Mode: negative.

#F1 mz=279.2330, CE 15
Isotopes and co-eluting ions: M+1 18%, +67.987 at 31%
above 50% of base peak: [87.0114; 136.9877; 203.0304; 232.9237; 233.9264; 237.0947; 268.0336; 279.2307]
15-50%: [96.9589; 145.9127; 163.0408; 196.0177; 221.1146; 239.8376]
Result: Tentative composition C18H31O2-. A better scan would help confirm this. Some main peaks are unassigned, so the spectrum may be mixed. RT 573 s.

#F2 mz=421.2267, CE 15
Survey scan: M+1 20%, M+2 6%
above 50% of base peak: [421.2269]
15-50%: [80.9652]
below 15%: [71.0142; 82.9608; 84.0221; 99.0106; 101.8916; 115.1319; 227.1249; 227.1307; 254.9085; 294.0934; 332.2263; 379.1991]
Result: Tentatively Docusate, CCCCC(CC)COC(=O)CC(C(=O)OCC(CC)CCCC)S(=O)(=O)O (C20H38O7S, [M-H]-). Class: Fatty Acyls. Confidence 0.57. RT 668 s.
Chance of each structure for C20H38O7S [M-H]-: Docusate, CCCCC(CC)COC(=O)CC(C(=O)OCC(CC)CCCC)S(=O)(=O)O 57%; 1,4-dioctoxy-1,4-dioxobutane-2-sulfonic acid, CCCCCCCCOC(=O)CC(C(=O)OCCCCCCCC)S(=O)(=O)O 5%; not listed 38%
Peak formulas, by exact mass: 421.2269 = precursor; 227.1307 = C12H19O4-; 80.9652 = HO3S-; 71.0142 = C3H3O2-

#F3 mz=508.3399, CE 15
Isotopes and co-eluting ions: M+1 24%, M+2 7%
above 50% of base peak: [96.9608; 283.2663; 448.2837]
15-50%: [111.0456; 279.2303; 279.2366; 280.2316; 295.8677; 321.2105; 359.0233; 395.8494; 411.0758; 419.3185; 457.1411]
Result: Ion formula C25H51NO7P-; adduct and structure open. A better scan would help confirm this. Some main peaks are unassigned, so the spectrum may be mixed. RT 552 s.

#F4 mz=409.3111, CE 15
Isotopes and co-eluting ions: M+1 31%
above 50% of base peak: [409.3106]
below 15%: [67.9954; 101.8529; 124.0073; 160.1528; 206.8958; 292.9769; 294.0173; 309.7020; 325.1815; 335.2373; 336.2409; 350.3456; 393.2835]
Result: Tentative composition C28H41O2-. A better scan would help confirm this. RT 620 s.

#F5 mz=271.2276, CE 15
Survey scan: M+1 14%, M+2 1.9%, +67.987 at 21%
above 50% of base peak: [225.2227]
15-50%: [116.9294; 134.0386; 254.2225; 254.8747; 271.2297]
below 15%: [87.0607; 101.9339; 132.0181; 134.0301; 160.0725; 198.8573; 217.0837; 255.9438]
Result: Tentative composition C16H31O3-. Class: Fatty Acyls. Confidence 0.76. RT 561 s.
Peak formulas, by exact mass: 271.2297 = precursor; 225.2227 = C15H29O- (loss of CH2O2)

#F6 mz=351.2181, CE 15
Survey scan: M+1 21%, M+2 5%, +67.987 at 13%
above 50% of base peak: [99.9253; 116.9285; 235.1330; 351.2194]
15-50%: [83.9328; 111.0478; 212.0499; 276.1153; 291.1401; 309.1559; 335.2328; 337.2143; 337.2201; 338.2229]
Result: Tentative composition C20H31O5-. Some main peaks are unassigned, so the spectrum may be mixed. RT 574 s.

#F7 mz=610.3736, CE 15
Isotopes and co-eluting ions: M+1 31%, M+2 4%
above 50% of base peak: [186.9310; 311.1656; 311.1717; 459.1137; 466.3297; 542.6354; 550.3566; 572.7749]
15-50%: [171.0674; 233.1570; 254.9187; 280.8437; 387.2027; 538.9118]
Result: Tentative composition C29H57NO10P-. Some main peaks are unassigned, so the spectrum may be mixed. RT 542 s.

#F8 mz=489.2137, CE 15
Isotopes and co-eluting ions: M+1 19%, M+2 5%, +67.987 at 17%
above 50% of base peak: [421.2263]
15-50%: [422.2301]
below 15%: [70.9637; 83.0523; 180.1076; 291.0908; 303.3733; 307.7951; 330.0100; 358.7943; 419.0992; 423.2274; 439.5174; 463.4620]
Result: Tentatively Docusate, CCCCC(CC)COC(=O)CC(C(=O)OCC(CC)CCCC)S(=O)(=O)O (C20H38O7S, [M-H+HCOONa]-). Class: Fatty Acyls. This ion alone may not settle the call. Confidence 0.53. RT 664 s.

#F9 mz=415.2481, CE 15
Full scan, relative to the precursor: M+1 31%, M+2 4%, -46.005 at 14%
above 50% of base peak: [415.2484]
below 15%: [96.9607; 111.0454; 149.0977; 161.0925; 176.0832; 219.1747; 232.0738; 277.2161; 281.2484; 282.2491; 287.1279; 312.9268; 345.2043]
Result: No formula scored well. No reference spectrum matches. RT 554 s.

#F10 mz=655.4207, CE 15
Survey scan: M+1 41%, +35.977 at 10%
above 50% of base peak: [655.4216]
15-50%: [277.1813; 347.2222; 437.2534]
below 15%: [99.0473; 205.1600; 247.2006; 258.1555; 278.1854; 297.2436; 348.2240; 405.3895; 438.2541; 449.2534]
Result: Tentative composition C39H59O8-. Class: Benzene and substituted derivatives. Confidence 0.65. RT 563 s.
Chance of each structure for C39H60O8 [M-H]-: CC(C)(C)c1cc(CCC(=O)OCC(CO)(CO)COC(=O)CCc2cc(C(C)(C)C)c(O)c(C(C)(C)C)c2)cc(C(C)(C)C)c1O 44%; CC(C)(C)c1cc(CCC(=O)OCC(C)(COC(=O)CCc2cc(C(C)(C)C)c(O)c(C(C)(C)C)c2)C(O)O)cc(C(C)(C)C)c1O 3%; not listed 53%
Peak formulas, by exact mass: 655.4216 = precursor; 449.2534 = C25H37O7-; 437.2534 = C24H37O7-; 347.2222 = C21H31O4-; 297.2436 = C18H33O3-; 277.1813 = C17H25O3-; 205.1600 = C14H21O-

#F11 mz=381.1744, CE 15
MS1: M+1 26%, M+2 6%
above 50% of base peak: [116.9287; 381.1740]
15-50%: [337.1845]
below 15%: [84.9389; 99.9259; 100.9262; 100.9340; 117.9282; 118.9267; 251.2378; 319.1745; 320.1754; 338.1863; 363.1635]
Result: Probably not a sample metabolite as such: chromium adduct ion, CrC18H33O5-. Confidence 0.50. RT 588 s.

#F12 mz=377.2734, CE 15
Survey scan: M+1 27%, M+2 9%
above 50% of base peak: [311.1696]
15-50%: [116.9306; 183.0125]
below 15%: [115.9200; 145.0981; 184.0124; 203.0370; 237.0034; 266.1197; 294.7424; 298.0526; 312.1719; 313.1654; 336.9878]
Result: Tentative composition C23H37O4-. This ion alone may not settle the call. Some main peaks are unassigned, so the spectrum may be mixed. RT 582 s.

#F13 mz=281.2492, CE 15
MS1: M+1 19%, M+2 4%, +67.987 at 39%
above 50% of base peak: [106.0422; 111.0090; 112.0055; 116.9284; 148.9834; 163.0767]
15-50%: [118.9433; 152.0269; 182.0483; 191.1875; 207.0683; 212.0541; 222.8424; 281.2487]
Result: Tentative composition C18H33O2-. A better scan would help confirm this. Some main peaks are unassigned, so the spectrum may be mixed. RT 590 s.

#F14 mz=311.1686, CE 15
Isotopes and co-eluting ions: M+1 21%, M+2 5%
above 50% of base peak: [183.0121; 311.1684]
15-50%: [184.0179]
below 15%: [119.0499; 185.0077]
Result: Likely formula C17H28O3S ([M-H]-, ion C17H27O3S-). Class: Benzene and substituted derivatives. A better scan would help confirm this. Confidence 0.93. RT 608 s.
Chance of each structure for C17H28O3S [M-H]-: 4-undecan-3-ylbenzenesulfonic acid, CCCCCCCCC(CC)c1ccc(S(=O)(=O)O)cc1 5%; 4-undecan-6-ylbenzenesulfonic acid, CCCCCC(CCCCC)c1ccc(S(=O)(=O)O)cc1 4%; C11-LAS, CCCCCCC(CCCC)c1ccc(S(=O)(=O)O)cc1 3%; 4-undecan-4-ylbenzenesulfonic acid, CCCCCCCC(CCC)c1ccc(S(=O)(=O)O)cc1 (in silico) 3%; not listed 85%
Peak formulas, by exact mass: 311.1684 = precursor; 183.0121 = C8H7O3S-; 119.0499 = C8H7O-

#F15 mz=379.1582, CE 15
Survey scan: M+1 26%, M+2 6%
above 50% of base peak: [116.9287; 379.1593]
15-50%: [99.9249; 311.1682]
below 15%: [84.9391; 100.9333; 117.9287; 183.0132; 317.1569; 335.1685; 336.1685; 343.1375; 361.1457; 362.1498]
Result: Losses from the precursor: H2O to 361.1457, 2 H2O to 343.1375, CO2 to 335.1685. No formula scored well. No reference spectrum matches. RT 572 s.

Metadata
Instrument: Waters SYNAPT G2-S
